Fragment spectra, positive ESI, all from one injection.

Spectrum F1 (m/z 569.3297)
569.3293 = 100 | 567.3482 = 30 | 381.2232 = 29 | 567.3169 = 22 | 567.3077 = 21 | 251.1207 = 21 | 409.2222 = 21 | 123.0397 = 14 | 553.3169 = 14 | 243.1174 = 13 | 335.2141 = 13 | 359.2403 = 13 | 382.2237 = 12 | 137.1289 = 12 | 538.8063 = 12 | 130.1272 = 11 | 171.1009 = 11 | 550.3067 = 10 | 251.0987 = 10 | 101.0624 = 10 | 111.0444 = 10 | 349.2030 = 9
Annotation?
Best ion formula, uncertain: C28H50NaO10+. Another ion of the same compound would help confirm this. Retention 5.4 min.

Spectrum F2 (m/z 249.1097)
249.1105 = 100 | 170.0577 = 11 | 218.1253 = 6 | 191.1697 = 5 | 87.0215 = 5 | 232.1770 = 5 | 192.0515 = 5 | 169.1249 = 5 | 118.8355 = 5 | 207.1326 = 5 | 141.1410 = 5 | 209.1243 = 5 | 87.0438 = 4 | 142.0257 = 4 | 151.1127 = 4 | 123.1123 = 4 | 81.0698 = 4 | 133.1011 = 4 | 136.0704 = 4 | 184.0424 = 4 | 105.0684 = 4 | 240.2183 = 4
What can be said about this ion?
Best ion formula, uncertain: C12H18NaO4+. Retention 5.4 min.

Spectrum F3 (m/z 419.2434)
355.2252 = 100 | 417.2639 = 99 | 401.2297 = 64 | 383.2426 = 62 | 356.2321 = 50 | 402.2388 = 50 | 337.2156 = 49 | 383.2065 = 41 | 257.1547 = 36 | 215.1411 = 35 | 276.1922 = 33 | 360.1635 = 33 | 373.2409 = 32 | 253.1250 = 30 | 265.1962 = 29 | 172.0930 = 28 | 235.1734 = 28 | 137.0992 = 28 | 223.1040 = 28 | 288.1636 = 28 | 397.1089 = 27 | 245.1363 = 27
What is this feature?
The ion is C24H35O6+. Retention 5.4 min.

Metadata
Listed for the study as a whole: Homo sapiens, environmental samples
Acquired on: maXis
Preparation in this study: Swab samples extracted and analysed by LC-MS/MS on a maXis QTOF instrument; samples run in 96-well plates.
Material: house floor surface
Study: Amazon skin and environmental samples
Keywords: Amazon, skin, environment
